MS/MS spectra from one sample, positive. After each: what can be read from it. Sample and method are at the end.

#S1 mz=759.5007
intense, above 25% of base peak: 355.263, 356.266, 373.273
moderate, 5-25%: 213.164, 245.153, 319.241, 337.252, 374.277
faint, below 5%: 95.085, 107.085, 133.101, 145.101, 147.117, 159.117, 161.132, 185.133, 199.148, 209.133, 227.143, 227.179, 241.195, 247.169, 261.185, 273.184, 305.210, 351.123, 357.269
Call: Candidate ion formulas, none certain: C39H71N2O12+ (score 0.08, explains 97%). Eluted at 264 s.

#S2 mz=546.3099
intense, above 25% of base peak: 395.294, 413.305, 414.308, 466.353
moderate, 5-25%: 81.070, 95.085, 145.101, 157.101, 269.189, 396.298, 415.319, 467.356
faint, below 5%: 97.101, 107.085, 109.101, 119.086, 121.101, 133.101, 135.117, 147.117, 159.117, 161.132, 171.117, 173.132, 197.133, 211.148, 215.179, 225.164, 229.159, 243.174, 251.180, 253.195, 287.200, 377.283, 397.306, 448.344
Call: Ion formula probably C27H48NO8S+. This scan alone may not settle the call. Eluted at 268 s.

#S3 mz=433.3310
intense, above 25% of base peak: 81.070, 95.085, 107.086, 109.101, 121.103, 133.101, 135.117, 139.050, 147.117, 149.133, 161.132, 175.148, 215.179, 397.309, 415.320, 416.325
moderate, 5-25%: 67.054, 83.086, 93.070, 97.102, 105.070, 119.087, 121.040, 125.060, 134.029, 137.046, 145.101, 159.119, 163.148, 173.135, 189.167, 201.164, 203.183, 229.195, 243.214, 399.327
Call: Ion formula probably C27H45O4+. Eluted at 268 s.
Assigned peaks: 67.054 C5H7+; 81.070 C6H9+; 83.086 C6H11+; 93.070 C7H9+; 95.085 C7H11+; 105.070 C8H9+; 107.086 C8H11+; 109.101 C8H13+; 125.060 C7H9O2+; 133.101 C10H13+; 135.117 C10H15+; 145.101 C11H13+; 147.117 C11H15+; 149.133 C11H17+; 161.132 C12H17+; 163.148 C12H19+; 175.148 C13H19+; 201.164 C15H21+; 215.179 C16H23+; 229.195 C17H25+; 397.309 C27H41O2+ loss of 2 H2O; 415.320 C27H43O3+ loss of H2O

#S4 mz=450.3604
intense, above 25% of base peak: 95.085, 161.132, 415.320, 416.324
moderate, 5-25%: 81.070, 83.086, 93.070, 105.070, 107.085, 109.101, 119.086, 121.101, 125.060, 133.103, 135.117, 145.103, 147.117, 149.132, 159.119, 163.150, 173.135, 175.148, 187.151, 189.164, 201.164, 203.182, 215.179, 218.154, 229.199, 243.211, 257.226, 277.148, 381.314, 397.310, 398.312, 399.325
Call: Likely formula C27H44O4 ([M+NH4]+, ion C27H48NO4+). This scan alone may not settle the call. Eluted at 268 s.
Assigned peaks: 81.070 C6H9+; 83.086 C6H11+; 93.070 C7H9+; 95.085 C7H11+; 105.070 C8H9+; 107.085 C8H11+; 109.101 C8H13+; 119.086 C9H11+; 121.101 C9H13+; 125.060 C7H9O2+; 135.117 C10H15+; 147.117 C11H15+; 149.132 C11H17+; 161.132 C12H17+; 175.148 C13H19+; 189.164 C14H21+; 201.164 C15H21+; 215.179 C16H23+; 218.154 C14H20NO+; 243.211 C18H27+; 257.226 C19H29+; 397.310 C27H41O2+ loss of 2 H2O + NH3; 415.320 C27H43O3+ loss of H2O + NH3
Chance of each structure for C27H44O4 [M+NH4]+: Calcitetrol, C=C1C(=CC=C2CCCC3(C)C2CCC3C(C)CCC(O)C(C)(C)O)CC(O)CC1O (0.13); CC(CCCC(C)C1CCC2C3C(O)CC4CC(=O)CCC4(C)C3CCC12C)C(=O)O (0.04); 3alpha,12alpha-Dihydroxy-5beta-cholest-24-en-26-oic acid, CC(=CCCC(C)C1CCC2C3CCC4CC(O)CCC4(C)C3CC(O)C12C)C(=O)O (0.03); none of these (0.80)

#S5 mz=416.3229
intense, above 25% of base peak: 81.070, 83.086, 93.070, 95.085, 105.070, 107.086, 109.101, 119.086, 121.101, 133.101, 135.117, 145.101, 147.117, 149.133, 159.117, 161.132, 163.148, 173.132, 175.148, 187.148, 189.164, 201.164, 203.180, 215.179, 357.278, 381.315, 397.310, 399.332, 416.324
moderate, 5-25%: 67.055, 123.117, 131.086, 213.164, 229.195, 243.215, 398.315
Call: Likely formula C27H46O5 ([M+H-2H2O]+, ion C27H43O3+). What was isolated is the M+1 isotope of that ion. Eluted at 269 s.

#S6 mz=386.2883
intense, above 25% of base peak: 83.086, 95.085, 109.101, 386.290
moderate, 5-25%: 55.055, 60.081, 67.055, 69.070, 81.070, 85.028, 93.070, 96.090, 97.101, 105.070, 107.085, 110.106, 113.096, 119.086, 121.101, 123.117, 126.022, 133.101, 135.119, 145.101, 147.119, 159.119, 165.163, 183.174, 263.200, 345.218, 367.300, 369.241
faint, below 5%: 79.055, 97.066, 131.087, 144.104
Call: Ion formula probably C21H40NO5+. Eluted at 269 s.
Assigned peaks: 55.055 C4H7+; 60.081 C3H10N+; 67.055 C5H7+; 69.070 C5H9+; 79.055 C6H7+; 81.070 C6H9+; 83.086 C6H11+; 85.028 C4H5O2+; 93.070 C7H9+; 95.085 C7H11+; 97.066 C6H9O+; 97.101 C7H13+; 105.070 C8H9+; 107.085 C8H11+; 109.101 C8H13+; 113.096 C7H13O+; 119.086 C9H11+; 121.101 C9H13+; 123.117 C9H15+; 133.101 C10H13+; 145.101 C11H13+; 165.163 C12H21+; 183.174 C12H23O+; 386.290 C21H40NO5+ precursor

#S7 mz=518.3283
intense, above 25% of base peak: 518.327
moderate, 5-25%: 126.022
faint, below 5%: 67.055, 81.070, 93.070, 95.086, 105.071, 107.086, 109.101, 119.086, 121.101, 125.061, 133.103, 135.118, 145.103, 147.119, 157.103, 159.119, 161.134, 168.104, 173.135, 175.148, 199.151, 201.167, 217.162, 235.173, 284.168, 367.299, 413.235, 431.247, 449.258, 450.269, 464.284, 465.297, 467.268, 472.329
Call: Ion formula probably C30H48NO4S+. This scan alone may not settle the call. Eluted at 271 s.
Assigned peaks: 67.055 C5H7+; 81.070 C6H9+; 93.070 C7H9+; 95.086 C7H11+; 107.086 C8H11+; 109.101 C8H13+; 119.086 C9H11+; 121.101 C9H13+; 126.022 C2H8NO3S+; 173.135 C10H21S+; 175.148 C13H19+; 199.151 C12H23S+; 201.167 C12H25S+; 217.162 C12H25OS+; 235.173 C12H27O2S+; 284.168 C15H26NO2S+; 367.299 C26H39O+; 431.247 C25H37NO3S+•; 449.258 C25H39NO4S+•; 450.269 C25H40NO4S+ loss of C5H8; 464.284 C26H42NO4S+ loss of C4H6; 518.327 C30H48NO4S+ precursor

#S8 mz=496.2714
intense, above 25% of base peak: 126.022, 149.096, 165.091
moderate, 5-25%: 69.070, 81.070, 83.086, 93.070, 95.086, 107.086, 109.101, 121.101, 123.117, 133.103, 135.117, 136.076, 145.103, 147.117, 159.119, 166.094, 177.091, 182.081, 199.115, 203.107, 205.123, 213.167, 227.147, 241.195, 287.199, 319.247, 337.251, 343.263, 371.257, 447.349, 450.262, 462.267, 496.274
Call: Low-mass fragments fit 147.117 C11H15+, 135.117 C10H15+, 123.117 C9H15+, 121.101 C9H13+, 109.101 C8H13+, 107.086 C8H11+, 95.086 C7H11+, 93.070 C7H9+, 83.086 C6H11+, 81.070 C6H9+, 69.070 C5H9+. Eluted at 272 s.

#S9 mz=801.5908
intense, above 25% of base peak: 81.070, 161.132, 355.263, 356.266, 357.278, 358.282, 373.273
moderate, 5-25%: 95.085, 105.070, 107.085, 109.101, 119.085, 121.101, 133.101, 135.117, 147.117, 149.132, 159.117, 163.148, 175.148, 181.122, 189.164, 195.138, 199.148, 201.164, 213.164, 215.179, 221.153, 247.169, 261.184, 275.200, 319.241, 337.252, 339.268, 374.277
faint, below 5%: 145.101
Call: Low-mass fragments fit 163.148 C12H19+, 161.132 C12H17+, 159.117 C12H15+, 149.132 C11H17+, 147.117 C11H15+, 135.117 C10H15+, 133.101 C10H13+, 121.101 C9H13+, 119.085 C9H11+, 109.101 C8H13+, 107.085 C8H11+, 105.070 C8H9+, 95.085 C7H11+, 81.070 C6H9+. Eluted at 272 s.

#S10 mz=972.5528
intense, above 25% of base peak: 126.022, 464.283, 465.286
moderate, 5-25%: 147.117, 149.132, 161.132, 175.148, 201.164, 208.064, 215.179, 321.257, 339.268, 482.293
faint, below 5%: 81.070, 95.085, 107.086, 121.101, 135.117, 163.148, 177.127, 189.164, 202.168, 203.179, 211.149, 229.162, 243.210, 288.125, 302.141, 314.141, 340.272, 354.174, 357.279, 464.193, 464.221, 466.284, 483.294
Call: Low-mass fragments fit 161.132 C12H17+, 149.132 C11H17+, 147.117 C11H15+. Eluted at 273 s.

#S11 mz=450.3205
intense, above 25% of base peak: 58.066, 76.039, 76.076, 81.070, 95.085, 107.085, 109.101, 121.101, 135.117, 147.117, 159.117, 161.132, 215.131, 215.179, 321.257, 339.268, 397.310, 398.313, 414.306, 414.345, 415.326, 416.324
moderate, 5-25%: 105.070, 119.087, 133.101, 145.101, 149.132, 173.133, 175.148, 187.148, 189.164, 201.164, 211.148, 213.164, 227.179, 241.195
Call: Ion formula C26H44NO5+; adduct and structure open. Eluted at 274 s.
Assigned peaks: 58.066 C3H8N+; 76.039 C2H6NO2+; 76.076 C3H10NO+; 81.070 C6H9+; 95.085 C7H11+; 105.070 C8H9+; 107.085 C8H11+; 109.101 C8H13+; 121.101 C9H13+; 133.101 C10H13+; 135.117 C10H15+; 145.101 C11H13+; 147.117 C11H15+; 149.132 C11H17+; 159.117 C12H15+; 161.132 C12H17+; 173.133 C13H17+; 175.148 C13H19+; 187.148 C14H19+; 189.164 C14H21+; 201.164 C15H21+; 211.148 C16H19+; 213.164 C16H21+; 215.131 C14H17NO+•; 215.179 C16H23+; 227.179 C17H23+; 241.195 C18H25+; 321.257 C24H33+; 339.268 C24H35O+

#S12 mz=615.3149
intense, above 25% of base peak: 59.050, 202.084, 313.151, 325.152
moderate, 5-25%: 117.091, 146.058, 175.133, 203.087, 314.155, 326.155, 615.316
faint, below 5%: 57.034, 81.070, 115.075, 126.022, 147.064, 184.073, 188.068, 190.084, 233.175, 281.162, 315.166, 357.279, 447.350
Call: [M+Na]+ of C33H44N4O6; best candidate, uncertain: Urobilinogen, CCC1=C(C)C(Cc2[nH]c(Cc3[nH]c(CC4NC(=O)C(C)=C4CC)c(C)c3CCC(=O)O)c(CCC(=O)O)c2C)NC1=O. Eluted at 274 s.
Assigned peaks: 59.050 C3H7O+; 117.091 C6H13O2+; 146.058 C7H9NNaO+; 175.133 C9H19O3+; 202.084 C10H13NNaO2+; 615.316 C33H44N4NaO6+ precursor
Chance of each structure for C33H44N4O6 [M+Na]+: Urobilinogen, CCC1=C(C)C(Cc2[nH]c(Cc3[nH]c(CC4NC(=O)C(C)=C4CC)c(C)c3CCC(=O)O)c(CCC(=O)O)c2C)NC1=O (0.53); CCC1=C(C)C(Cc2[nH]c(Cc3[nH]c(CC4NC(=O)C(CC)=C4C)c(C)c3CCC(=O)O)c(CCC(=O)O)c2C)NC1=O (0.16); none of these (0.31)

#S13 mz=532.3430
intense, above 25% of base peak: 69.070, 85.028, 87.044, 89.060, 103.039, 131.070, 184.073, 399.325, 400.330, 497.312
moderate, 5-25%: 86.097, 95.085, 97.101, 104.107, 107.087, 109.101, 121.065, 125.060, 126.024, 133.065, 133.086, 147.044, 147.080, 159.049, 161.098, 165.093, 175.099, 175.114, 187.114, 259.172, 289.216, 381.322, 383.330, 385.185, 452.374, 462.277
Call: Low-mass fragments fit 109.101 C8H13+, 104.107 C5H14NO+, 103.039 C4H7O3+, 97.101 C7H13+, 95.085 C7H11+, 89.060 C4H9O2+, 87.044 C4H7O2+, 86.097 C5H12N+, 85.028 C4H5O2+, 69.070 C5H9+. Eluted at 275 s.

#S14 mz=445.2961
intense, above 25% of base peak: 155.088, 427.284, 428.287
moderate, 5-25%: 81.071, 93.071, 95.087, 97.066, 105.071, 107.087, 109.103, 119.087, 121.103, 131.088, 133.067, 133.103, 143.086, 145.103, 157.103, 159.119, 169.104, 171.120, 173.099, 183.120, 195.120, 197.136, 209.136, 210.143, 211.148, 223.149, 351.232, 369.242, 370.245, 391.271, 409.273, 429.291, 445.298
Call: Ion formula probably C27H41O5+. This scan alone may not settle the call. Some main peaks are unassigned, so the spectrum may be mixed. Eluted at 275 s.

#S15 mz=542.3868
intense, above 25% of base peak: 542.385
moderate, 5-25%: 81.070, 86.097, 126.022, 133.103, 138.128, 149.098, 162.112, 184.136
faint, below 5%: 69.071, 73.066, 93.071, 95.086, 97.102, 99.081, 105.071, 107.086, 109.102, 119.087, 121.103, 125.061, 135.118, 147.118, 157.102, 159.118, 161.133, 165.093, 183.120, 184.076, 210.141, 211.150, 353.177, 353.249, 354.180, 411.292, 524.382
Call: Low-mass fragments fit 161.133 C12H17+, 159.118 C12H15+, 157.102 C12H13+, 147.118 C11H15+, 138.128 C9H16N+, 107.086 C8H11+, 99.081 C6H11O+, 97.102 C7H13+, 95.086 C7H11+, 93.071 C7H9+, 86.097 C5H12N+, 81.070 C6H9+, 73.066 C4H9O+, 69.071 C5H9+. Eluted at 275 s.

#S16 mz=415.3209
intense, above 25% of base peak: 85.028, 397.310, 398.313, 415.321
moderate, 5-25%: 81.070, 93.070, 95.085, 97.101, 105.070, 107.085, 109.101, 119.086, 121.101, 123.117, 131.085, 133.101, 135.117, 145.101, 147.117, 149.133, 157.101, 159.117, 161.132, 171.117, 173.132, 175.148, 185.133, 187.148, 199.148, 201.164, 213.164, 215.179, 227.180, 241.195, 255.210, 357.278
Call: [M+H-2H2O]+ of C27H46O5; probably trihydroxycholestanoic acid, CC(CCCC(C)C1CCC2C3C(O)CC4CC(O)CCC4(C)C3CC(O)C12C)C(=O)O or a near isomer. Class: Steroids and steroid derivatives. Eluted at 276 s.
Assigned peaks: 81.070 C6H9+; 85.028 C4H5O2+; 93.070 C7H9+; 95.085 C7H11+; 97.101 C7H13+; 105.070 C8H9+; 107.085 C8H11+; 109.101 C8H13+; 119.086 C9H11+; 121.101 C9H13+; 123.117 C9H15+; 131.085 C10H11+; 133.101 C10H13+; 135.117 C10H15+; 145.101 C11H13+; 147.117 C11H15+; 149.133 C11H17+; 157.101 C12H13+; 159.117 C12H15+; 161.132 C12H17+; 171.117 C13H15+; 173.132 C13H17+; 175.148 C13H19+; 185.133 C14H17+; 187.148 C14H19+; 199.148 C15H19+; 201.164 C15H21+; 213.164 C16H21+; 215.179 C16H23+; 227.180 C17H23+; 241.195 C18H25+; 255.210 C19H27+; 357.278 C24H37O2+ loss of C3H6O; 397.310 C27H41O2+ loss of H2O; 415.321 C27H43O3+ precursor
Chance of each structure for C27H46O5 [M+H-2H2O]+: trihydroxycholestanoic acid, CC(CCCC(C)C1CCC2C3C(O)CC4CC(O)CCC4(C)C3CC(O)C12C)C(=O)O (0.21); CC(CCCC(C)C1CC(O)C2C3C(O)CC4CC(O)CCC4(C)C3CCC12C)C(=O)O (0.06); CCC1C(O)C2C(CC(O)C3(C)C(C(C)CC(C)C(=O)O)CCC23)C2(C)CCC(O)CC12 (0.04); none of these (0.69)

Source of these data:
Species: Mus musculus
Mass spectrometer: Q-Exactive
Preparation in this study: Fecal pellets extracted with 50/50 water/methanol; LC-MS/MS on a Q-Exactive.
Treatment: intermittent hypoxia (IHH)
Extract: 50/50 water/methanol
Setting: In chamber
Latitude and longitude as deposited: 32.84 N, 117.26 W
Time: collection 3
Material: feces
Dose: 8 weeks
Cage: 1
Medium: high-fat diet
Genotype: LDLR knockout
Project: Mouse Fecal Metabolites
